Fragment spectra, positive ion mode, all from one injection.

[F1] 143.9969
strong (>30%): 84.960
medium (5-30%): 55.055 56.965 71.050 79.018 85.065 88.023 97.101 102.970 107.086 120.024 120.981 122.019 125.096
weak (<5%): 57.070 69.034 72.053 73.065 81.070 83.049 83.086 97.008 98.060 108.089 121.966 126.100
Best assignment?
Reads as calcium adduct ion (CaC3H6NO3+). Estimated probability 0.54. Retention 1.1 min.

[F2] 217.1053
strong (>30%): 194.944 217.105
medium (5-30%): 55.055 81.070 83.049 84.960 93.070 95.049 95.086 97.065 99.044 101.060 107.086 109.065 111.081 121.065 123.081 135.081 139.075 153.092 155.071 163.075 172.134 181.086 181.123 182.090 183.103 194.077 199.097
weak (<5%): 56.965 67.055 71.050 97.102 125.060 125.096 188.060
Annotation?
Tentative composition C13H14NO2+. What was isolated is the M+1 isotope of that ion. Estimated probability 0.75. Retention 1.1 min.

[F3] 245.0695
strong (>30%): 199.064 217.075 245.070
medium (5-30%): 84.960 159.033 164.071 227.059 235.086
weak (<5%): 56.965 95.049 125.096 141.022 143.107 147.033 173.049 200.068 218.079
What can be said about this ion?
Reads as metal adduct ion. Estimated probability 0.85. Retention 1.0 min.

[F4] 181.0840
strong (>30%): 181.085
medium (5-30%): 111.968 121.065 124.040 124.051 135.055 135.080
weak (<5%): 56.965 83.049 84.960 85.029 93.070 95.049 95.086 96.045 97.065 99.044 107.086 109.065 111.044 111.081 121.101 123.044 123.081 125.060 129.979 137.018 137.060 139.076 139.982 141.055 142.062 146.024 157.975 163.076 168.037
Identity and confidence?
Tentative composition C8H14NaO3+. This spectrum alone may not be enough to confirm it. Retention 1.1 min.

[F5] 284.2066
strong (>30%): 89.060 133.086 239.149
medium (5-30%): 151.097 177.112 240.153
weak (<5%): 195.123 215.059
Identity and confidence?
[M+NH4]+ of C12H26O6; best candidate, uncertain: 3,6,9,12,15-Pentaoxaheptadecan-1-ol, CCOCCOCCOCCOCCOCCO. Likely class: Organooxygen compounds. Estimated probability 0.55. Retention 1.0 min.
Peak assignments: 239.149: C10H23O6+ (loss of C2H7N) | 151.097: C6H15O4+ | 133.086: C6H13O3+ | 89.060: C4H9O2+
Structure candidates for C12H26O6 [M+NH4]+, most likely first: 3,6,9,12,15-Pentaoxaheptadecan-1-ol, CCOCCOCCOCCOCCOCCO 0.55 | not listed 0.45

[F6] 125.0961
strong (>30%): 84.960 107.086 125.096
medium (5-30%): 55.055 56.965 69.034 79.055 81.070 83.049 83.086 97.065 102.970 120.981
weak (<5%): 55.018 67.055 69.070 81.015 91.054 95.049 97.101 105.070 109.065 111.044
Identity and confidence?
Tentative composition C8H13O+. Possibly formed in the source. Retention 1.0 min.

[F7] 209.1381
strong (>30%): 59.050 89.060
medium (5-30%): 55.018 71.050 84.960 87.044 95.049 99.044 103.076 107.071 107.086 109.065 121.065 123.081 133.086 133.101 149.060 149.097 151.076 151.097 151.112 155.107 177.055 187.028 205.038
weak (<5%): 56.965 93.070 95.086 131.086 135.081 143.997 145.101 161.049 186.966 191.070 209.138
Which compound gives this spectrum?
Ion C9H21O5+, likely [M+H]+ of C9H20O5; structure open. Estimated probability 0.90. Retention 1.1 min.
Peak assignments: 209.138: C9H21O5+ precursor | 155.107: C9H15O2+ (loss of 3 H2O) | 151.097: C6H15O4+ (loss of C3H6O) | 133.086: C6H13O3+ (loss of C3H8O2) | 123.081: C8H11O+ (loss of CH10O4) | 121.065: C8H9O+ (loss of CH12O4) | 109.065: C7H9O+ | 107.086: C8H11+ | 107.071: C4H11O3+ | 103.076: C5H11O2+ | 99.044: C5H7O2+ | 95.049: C6H7O+ | 93.070: C7H9+ | 89.060: C4H9O2+ | 87.044: C4H7O2+ | 71.050: C4H7O+ | 59.050: C3H7O+ | 55.018: C3H3O+
Structure candidates for C9H20O5 [M+H]+, most likely first: COCCOCCOCCOCCO 0.47 | 1-[2-[2-(2-hydroxyethoxy)ethoxy]ethoxy]propan-1-ol, CCC(O)OCCOCCOCCO 0.03 | 3-[2-[2-(2-hydroxyethoxy)ethoxy]ethoxy]propan-1-ol, OCCCOCCOCCOCCO (in silico) 0.03 | 2-[2-[1-(2-hydroxyethoxy)propan-2-yloxy]ethoxy]ethanol, CC(COCCO)OCCOCCO 0.03 | not listed 0.44

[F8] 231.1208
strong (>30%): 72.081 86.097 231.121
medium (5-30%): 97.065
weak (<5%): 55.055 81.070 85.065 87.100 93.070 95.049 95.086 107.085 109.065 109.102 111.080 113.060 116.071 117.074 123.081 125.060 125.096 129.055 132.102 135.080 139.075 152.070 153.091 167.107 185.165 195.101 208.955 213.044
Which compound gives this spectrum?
Fragments with one fitting formula: 86.097 C5H12N+, 72.081 C4H10N+, 55.055 C4H7+. No confident formula. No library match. Retention 1.0 min.

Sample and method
Organism or sample type: Homo sapiens
Mass spectrometer: Q Exactive
Run details: extract: ethanol-water (9:1); method: C18 positive ESI, Q Exactive; clinical group: healthy; material: vagina
Title: Amerindians UrbanizationGradient
Tags: feces, urine, skin, urban
